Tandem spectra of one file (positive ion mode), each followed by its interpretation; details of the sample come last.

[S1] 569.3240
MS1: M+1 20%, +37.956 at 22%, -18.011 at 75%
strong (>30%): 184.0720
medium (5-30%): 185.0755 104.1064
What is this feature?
A weak lead: PC 18:1;O2, C26H50NO10P, [M+H]+. The selected precursor is its M+1 isotope peak. (p = 0.61). RT = 51 s CE 27.

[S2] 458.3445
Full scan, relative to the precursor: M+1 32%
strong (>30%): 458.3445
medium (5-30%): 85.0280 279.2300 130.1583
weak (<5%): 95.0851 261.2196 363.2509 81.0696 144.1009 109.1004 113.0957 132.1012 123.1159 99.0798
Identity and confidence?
Best ion formula, uncertain: C25H48NO6+. This spectrum alone may not be enough to confirm it. (p = 0.52). RT = 53 s CE 27.
Peaks: 81.0696 = C6H9+ | 85.0280 = C4H5O2+ | 95.0851 = C7H11+ | 99.0798 = C6H11O+ | 109.1004 = C8H13+ | 113.0957 = C7H13O+ | 123.1159 = C9H15+ | 130.1583 = C8H20N+ | 132.1012 = C6H14NO2+ | 144.1009 = C7H14NO2+ | 279.2300 = C18H31O2+ | 363.2509 = C22H35O4+ | 458.3445 = C25H48NO6+ (precursor)

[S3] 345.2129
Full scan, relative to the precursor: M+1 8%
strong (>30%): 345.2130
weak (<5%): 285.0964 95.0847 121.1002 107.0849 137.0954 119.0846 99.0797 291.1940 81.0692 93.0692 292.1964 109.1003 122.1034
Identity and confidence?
Best ion formula, uncertain: C14H33O9+. Another ion of the same compound would help confirm this. (p = 0.87). RT = 53 s CE 27.
Peaks: 81.0692 = C6H9+ | 93.0692 = C7H9+ | 95.0847 = C7H11+ | 99.0797 = C6H11O+ | 107.0849 = C8H11+ | 109.1003 = C8H13+ | 119.0846 = C9H11+ | 121.1002 = C9H13+ | 137.0954 = C9H13O+ | 345.2130 = C14H33O9+ (precursor)

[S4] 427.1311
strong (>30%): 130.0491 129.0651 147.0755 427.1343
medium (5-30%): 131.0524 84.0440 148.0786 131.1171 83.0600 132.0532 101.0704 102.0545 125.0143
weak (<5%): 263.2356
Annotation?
By mass alone: 130.0491 C5H8NO3+, 102.0545 C4H8NO2+, 101.0704 C4H9N2O+, 84.0440 C4H6NO+, 83.0600 C4H7N2+. The spectrum may be mixed. RT = 58 s CE 27.

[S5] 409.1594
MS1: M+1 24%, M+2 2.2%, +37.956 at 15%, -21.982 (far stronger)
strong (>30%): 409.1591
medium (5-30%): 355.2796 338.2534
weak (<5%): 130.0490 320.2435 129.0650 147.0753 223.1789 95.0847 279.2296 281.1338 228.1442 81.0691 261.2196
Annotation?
By mass alone: 130.0490 C5H8NO3+, 95.0847 C7H11+, 81.0691 C6H9+. RT = 60 s CE 27.

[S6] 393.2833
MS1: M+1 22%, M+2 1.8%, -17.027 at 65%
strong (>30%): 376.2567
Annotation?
Best ion formula, uncertain: C21H37N4O3+. Another ion of the same compound would help confirm this. (p = 0.64). RT = 62 s CE 27.
Peaks: 376.2567 = C21H34N3O3+

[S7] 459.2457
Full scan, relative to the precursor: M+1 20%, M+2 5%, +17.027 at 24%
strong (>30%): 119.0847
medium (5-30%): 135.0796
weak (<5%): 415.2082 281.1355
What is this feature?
By mass alone: 119.0847 C9H11+. Candidate ion formulas, none certain: C20H35N4O8+ 0.18. RT = 64 s CE 27.

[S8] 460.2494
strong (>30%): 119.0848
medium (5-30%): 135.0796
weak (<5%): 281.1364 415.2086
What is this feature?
Candidate ion formulas, none certain: C29H34NO4+ 0.64. The first would be C29H33NO4 as [M+H]+. Under C29H34NO4+: fragment formulas: 135.0796 C9H11O+, 119.0848 C9H11+. The spectrum may be mixed. RT = 67 s CE 27.

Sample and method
Source: Helicoverpa armigera
Instrument: Thermo Fusion Tribrid Orbitrap
Study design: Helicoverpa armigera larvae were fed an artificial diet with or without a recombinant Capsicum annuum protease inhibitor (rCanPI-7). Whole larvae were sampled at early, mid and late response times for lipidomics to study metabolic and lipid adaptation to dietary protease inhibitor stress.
Medium: artificial diet
Method: positive mode
Material: whole larvae
Time: early response (0.5-6 h)
Treatment: artificial diet with rCanPI-7 protease inhibitor
Project: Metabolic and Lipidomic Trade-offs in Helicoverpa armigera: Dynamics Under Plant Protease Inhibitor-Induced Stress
